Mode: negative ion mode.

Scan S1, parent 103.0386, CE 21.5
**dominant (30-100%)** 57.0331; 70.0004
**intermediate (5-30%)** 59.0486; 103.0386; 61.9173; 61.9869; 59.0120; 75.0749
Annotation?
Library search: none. Formula: undetermined. Precursor loses CO2 to 59.0486, CH2O2 to 57.0331. It comes off at 34.2 min.

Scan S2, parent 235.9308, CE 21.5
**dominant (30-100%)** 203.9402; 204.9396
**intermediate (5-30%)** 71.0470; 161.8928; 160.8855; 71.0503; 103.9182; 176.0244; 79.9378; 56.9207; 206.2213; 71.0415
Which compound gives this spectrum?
Likely inorganic or metal-containing ion. (p = 0.80) The spectrum may be mixed. It comes off at 34.2 min.

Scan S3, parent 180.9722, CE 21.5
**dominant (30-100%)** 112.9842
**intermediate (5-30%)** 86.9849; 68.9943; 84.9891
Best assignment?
Likely inorganic or metal-containing ion. (p = 0.80). It comes off at 34.2 min.

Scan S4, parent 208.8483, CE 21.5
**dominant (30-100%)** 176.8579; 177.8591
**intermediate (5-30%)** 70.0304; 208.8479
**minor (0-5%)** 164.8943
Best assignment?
Likely inorganic or metal-containing ion. (p = 0.80). It comes off at 34.2 min.

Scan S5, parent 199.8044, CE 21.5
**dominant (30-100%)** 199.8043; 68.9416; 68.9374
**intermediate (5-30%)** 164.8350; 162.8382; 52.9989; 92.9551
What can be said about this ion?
Likely inorganic or metal-containing ion. (p = 0.65). It comes off at 34.2 min.

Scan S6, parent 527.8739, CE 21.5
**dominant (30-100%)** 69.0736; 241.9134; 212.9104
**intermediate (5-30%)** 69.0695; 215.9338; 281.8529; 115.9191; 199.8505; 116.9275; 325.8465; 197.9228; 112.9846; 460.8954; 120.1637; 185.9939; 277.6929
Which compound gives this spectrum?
Likely inorganic or metal-containing ion. (p = 0.80). It comes off at 34.2 min.

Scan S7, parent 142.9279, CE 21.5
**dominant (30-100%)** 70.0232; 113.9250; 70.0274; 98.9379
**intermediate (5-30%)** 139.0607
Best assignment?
Likely inorganic or metal-containing ion. This scan alone may not settle the call. (p = 0.78). It comes off at 34.2 min.

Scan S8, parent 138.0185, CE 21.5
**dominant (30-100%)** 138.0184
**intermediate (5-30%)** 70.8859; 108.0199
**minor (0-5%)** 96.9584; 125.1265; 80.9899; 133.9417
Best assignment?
Likely inorganic or metal-containing ion. This scan alone may not settle the call. (p = 0.78). It comes off at 34.3 min.

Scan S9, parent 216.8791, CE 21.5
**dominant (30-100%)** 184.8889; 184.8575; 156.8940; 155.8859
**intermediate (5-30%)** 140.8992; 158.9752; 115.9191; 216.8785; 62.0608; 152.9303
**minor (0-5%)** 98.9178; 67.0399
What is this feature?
Likely inorganic or metal-containing ion. (p = 0.80). It comes off at 34.3 min.

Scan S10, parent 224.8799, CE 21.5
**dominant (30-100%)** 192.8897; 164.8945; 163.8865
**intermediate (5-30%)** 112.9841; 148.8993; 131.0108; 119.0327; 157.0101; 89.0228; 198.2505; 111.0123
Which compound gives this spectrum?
Likely inorganic or metal-containing ion. (p = 0.80). It comes off at 34.3 min.

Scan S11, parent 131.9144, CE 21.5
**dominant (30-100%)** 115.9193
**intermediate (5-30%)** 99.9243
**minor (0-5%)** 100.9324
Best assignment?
Likely inorganic or metal-containing ion. This scan alone may not settle the call. (p = 0.78). It comes off at 34.3 min.

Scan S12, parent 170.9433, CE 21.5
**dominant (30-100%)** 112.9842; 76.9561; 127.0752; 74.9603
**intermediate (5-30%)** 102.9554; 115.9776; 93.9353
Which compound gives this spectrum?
Likely inorganic or metal-containing ion. (p = 0.80) The spectrum may be mixed. It comes off at 34.3 min.

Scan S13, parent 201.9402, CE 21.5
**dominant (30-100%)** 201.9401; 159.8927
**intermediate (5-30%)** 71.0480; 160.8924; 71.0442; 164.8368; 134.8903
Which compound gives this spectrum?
Likely inorganic or metal-containing ion. This scan alone may not settle the call. (p = 0.78). It comes off at 34.3 min.

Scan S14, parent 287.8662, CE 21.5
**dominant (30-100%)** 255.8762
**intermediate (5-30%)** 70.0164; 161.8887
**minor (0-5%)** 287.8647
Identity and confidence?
Likely inorganic or metal-containing ion. This scan alone may not settle the call. (p = 0.78). It comes off at 34.3 min.

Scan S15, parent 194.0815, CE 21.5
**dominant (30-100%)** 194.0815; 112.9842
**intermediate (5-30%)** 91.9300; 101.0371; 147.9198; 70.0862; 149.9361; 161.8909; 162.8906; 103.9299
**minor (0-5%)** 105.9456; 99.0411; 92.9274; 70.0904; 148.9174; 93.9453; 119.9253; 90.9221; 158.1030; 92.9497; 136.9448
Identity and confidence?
Likely inorganic or metal-containing ion. This scan alone may not settle the call. (p = 0.78) The spectrum may be mixed. It comes off at 34.3 min.

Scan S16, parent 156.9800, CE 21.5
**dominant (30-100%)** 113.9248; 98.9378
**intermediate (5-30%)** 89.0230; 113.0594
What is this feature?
Likely inorganic or metal-containing ion. (p = 0.80) The spectrum may be mixed. It comes off at 34.3 min.

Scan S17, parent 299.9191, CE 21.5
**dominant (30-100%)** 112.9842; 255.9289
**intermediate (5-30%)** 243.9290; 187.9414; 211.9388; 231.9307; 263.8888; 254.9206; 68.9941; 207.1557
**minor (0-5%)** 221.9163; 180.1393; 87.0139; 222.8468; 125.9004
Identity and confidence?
Likely inorganic or metal-containing ion. (p = 0.80). It comes off at 34.3 min.

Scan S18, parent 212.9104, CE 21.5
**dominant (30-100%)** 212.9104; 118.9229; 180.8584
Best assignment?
Likely inorganic or metal-containing ion. (p = 0.80). It comes off at 34.4 min.

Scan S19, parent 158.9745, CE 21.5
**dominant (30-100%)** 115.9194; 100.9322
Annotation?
Likely inorganic or metal-containing ion. (p = 0.80). It comes off at 34.4 min.

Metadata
Organism or sample type: Solanum lycopersicum
Mass spectrometer: Thermo Q Exactive Plus Orbitrap
This injection: extract: isopropanol/chloroform/methanol lipid extraction; method: C30 reversed phase, negative mode; strain: Moneymaker; treatment: control (no waterlogging); material: roots; chromatography: Reversed phase; Thermo Accucore C30 (150 x 2.1mm,2.6um)
Data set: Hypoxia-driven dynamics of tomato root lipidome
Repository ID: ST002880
